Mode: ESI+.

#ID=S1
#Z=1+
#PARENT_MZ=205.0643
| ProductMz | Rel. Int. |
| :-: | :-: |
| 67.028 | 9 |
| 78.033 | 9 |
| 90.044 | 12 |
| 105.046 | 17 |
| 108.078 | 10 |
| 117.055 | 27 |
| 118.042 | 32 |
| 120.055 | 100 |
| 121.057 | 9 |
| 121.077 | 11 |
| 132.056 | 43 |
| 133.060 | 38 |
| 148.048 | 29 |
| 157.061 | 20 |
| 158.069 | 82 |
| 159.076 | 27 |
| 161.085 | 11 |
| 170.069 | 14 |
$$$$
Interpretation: Losses from the precursor: CH4S to 157.061. Small ions: 67.028 C3H3N2+. Elutes at 0.4 min.

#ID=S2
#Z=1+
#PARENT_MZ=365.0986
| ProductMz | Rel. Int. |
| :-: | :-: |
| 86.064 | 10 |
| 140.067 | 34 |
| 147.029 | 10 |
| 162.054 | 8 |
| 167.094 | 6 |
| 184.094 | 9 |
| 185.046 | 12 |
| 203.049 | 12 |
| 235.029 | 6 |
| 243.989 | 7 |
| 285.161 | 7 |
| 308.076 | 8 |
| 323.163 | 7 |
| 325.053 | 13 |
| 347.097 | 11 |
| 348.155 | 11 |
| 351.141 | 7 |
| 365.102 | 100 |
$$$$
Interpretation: Losses from the precursor: C6H10O5 to 203.049. Elutes at 0.4 min.

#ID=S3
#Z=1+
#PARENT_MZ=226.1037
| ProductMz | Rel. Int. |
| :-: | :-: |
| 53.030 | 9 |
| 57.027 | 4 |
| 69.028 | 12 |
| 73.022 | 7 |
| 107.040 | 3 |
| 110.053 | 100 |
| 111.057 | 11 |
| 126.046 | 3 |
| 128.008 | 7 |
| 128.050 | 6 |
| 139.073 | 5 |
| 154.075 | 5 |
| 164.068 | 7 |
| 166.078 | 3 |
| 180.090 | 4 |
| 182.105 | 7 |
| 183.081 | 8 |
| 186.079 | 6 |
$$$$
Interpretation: Tentative composition C9H17NNaO4+. A better scan would help confirm this. Much of the strong signal is not assigned to this ion. Elutes at 0.4 min.

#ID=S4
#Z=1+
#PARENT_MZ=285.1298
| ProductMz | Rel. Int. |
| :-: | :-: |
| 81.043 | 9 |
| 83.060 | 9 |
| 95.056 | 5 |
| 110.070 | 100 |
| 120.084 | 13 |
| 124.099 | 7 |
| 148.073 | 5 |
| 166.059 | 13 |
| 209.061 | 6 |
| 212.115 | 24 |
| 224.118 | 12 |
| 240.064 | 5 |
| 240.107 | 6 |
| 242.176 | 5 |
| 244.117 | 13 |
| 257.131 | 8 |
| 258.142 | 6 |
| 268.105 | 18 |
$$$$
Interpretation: Formula candidates: C13H18N4NaO2+ (score 0.10, explains 60%). Losses from the precursor: NH3 to 268.105. Elutes at 0.7 min.

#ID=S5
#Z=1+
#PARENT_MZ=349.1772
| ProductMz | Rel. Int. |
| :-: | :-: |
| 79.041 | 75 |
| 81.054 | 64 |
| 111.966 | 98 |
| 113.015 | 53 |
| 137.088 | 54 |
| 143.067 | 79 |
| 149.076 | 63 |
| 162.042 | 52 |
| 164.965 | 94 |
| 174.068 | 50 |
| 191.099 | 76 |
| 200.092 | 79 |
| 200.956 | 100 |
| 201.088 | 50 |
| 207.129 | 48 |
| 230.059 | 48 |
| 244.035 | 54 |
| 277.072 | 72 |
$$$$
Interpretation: Tentative composition C18H30NaO3S+. Another ion of the same compound would help confirm this. Much of the strong signal is not assigned to this ion. Elutes at 0.9 min.

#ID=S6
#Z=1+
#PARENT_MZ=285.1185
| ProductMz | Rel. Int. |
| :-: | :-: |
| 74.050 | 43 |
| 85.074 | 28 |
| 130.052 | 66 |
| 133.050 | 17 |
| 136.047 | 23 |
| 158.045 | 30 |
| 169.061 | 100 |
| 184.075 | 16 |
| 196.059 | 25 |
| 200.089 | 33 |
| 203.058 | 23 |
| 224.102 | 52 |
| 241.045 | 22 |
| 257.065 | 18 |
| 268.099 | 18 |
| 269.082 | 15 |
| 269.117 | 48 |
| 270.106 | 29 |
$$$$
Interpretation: Formula candidates: C11H17N4O5+ (score 0.13, explains 67%). Elutes at 1.0 min.

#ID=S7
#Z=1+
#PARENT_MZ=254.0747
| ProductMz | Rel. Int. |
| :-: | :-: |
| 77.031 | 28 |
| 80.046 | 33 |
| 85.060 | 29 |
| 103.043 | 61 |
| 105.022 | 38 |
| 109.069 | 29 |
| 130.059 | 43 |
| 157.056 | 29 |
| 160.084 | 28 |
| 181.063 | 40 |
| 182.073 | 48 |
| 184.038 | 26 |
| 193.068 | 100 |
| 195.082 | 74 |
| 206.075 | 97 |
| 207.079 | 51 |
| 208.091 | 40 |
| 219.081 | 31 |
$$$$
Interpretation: Not annotated. Elutes at 1.1 min.

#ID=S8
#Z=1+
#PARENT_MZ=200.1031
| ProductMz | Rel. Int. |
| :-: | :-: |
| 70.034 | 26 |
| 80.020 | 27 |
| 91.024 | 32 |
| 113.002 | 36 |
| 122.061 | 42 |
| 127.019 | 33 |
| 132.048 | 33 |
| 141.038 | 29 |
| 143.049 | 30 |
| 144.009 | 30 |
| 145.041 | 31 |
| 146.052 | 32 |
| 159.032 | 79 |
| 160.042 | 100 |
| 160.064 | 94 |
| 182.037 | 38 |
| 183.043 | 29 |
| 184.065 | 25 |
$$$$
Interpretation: Ion formula C11H15NNaO+; adduct and structure open. Another ion of the same compound would help confirm this. Much of the strong signal is not assigned to this ion. Elutes at 1.5 min.

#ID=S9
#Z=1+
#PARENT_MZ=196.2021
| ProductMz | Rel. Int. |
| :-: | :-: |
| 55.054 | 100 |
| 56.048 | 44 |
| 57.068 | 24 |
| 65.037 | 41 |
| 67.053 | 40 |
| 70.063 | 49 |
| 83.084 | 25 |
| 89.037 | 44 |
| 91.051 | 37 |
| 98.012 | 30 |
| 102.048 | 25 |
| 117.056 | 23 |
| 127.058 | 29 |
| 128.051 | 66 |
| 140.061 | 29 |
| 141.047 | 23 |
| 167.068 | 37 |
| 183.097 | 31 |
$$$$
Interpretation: Unknown. Elutes at 1.6 min.

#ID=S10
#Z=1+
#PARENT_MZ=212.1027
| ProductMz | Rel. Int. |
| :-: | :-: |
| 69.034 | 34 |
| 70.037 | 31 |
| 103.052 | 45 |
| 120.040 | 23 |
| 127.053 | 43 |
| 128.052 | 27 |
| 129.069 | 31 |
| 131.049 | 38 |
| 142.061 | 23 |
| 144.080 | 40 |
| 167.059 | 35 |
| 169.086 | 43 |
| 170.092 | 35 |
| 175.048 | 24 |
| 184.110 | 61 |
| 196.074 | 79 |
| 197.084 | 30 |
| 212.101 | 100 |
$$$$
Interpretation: Losses from the precursor: CO to 184.110, C2H2O to 170.092. Elutes at 1.6 min.

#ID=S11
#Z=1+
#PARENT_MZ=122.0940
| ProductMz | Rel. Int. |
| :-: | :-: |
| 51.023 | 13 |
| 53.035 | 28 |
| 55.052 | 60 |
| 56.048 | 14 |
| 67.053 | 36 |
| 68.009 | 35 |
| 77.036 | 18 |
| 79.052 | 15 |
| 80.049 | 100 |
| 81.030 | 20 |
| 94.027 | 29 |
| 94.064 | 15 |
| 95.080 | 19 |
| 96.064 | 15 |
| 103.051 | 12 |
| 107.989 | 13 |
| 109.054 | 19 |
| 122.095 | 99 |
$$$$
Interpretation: Losses from the precursor: C2H7N to 77.036. Small ions: 56.048 C3H6N+. Elutes at 1.7 min.

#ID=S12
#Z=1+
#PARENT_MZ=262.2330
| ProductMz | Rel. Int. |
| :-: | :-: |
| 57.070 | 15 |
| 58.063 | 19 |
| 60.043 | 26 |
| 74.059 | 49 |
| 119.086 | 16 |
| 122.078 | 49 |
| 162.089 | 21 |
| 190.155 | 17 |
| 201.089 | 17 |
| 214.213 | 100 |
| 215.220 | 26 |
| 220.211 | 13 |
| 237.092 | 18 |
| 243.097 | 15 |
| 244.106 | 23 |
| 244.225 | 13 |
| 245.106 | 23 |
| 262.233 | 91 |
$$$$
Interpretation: Small ions: 60.043 C2H6NO+, 57.070 C4H9+. Elutes at 1.7 min.

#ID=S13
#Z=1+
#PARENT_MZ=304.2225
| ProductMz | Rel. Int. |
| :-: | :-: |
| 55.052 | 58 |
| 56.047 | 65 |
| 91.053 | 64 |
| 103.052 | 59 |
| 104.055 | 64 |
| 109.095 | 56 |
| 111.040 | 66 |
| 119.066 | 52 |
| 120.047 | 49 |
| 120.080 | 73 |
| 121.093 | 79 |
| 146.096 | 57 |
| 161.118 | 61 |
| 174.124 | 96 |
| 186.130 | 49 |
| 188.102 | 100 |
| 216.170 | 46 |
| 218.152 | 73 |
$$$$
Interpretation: Small ions: 55.052 C4H7+. Elutes at 1.8 min.

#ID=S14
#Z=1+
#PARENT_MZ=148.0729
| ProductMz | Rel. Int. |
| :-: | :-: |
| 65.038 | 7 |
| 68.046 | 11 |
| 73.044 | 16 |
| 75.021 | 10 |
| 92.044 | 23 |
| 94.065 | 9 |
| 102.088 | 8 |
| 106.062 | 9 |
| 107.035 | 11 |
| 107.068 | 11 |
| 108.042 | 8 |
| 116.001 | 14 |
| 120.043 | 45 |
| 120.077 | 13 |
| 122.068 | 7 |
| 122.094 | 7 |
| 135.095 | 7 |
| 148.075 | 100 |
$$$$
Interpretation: Losses from the precursor: CO to 120.077, C2H2O to 106.062. Elutes at 1.8 min.

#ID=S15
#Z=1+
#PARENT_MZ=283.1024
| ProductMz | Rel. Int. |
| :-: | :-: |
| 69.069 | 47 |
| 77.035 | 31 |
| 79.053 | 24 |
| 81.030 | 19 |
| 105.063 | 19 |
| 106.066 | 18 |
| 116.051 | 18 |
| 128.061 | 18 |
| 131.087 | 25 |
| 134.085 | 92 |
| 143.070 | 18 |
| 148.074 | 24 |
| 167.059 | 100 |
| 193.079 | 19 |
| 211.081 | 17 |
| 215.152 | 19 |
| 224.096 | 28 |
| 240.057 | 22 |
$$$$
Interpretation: Small ions: 69.069 C5H9+. Elutes at 1.8 min.

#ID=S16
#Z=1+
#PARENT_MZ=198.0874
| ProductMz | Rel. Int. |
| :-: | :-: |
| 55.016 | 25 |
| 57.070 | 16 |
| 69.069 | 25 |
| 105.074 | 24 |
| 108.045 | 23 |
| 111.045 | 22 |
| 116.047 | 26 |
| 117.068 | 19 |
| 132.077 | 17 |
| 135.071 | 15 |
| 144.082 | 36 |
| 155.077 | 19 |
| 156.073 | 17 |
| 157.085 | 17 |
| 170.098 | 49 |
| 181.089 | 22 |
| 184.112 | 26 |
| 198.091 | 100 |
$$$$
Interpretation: Losses from the precursor: C2H8NO4P to 57.070. Small ions: 111.045 C6H7O2+, 69.069 C5H9+, 57.070 C4H9+, 55.016 C3H3O+. Elutes at 1.8 min.

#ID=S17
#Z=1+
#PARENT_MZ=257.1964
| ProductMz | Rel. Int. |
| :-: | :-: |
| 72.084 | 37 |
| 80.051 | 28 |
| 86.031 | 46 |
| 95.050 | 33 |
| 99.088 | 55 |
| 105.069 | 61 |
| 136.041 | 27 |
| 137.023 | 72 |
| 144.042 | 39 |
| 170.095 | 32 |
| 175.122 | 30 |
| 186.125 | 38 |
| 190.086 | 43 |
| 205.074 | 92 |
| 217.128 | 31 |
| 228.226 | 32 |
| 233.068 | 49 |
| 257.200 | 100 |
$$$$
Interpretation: Small ions: 80.051 C5H6N+. Elutes at 1.9 min.

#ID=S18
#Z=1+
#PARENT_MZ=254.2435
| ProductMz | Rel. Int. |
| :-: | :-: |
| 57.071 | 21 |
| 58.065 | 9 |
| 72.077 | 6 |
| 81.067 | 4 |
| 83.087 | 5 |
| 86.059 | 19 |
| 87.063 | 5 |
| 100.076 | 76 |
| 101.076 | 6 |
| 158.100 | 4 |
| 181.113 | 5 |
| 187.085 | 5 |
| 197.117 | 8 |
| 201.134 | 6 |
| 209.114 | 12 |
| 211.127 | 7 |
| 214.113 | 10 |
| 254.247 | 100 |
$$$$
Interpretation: Unknown. Elutes at 2.0 min.

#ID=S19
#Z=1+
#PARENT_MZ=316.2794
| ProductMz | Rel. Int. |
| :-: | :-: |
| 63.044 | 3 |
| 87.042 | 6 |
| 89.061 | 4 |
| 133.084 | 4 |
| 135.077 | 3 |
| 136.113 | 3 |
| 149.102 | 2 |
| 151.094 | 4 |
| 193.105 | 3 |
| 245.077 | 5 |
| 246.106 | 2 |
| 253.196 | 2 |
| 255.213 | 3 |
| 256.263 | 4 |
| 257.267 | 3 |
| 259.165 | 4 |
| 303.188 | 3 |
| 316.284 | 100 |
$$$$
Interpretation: Small ions: 63.044 C2H7O2+. Elutes at 2.2 min.

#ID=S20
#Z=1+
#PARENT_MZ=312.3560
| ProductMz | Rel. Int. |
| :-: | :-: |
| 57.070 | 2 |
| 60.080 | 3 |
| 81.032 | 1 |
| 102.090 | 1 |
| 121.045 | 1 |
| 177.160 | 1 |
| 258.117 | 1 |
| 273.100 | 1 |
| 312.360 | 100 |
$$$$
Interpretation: Small ions: 60.080 C3H10N+, 57.070 C4H9+. Elutes at 3.5 min.

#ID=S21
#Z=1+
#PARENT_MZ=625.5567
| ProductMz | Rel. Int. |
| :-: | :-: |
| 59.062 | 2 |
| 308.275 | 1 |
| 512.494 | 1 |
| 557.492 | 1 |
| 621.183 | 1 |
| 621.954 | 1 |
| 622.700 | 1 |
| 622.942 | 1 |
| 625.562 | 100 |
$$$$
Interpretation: Losses from the precursor: C5H8 to 557.492. Small ions: 59.062 C2H7N2+. Elutes at 3.9 min.

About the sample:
Organism: Antarctic bacteria
Mass spectrometer: Agilent QTOF
Sample: medium: M2; treatment: sodium nitroprusside (SNP)
Data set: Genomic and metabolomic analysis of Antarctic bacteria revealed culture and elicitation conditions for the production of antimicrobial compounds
Tags: Metabolome, Antarctic, Bacteria
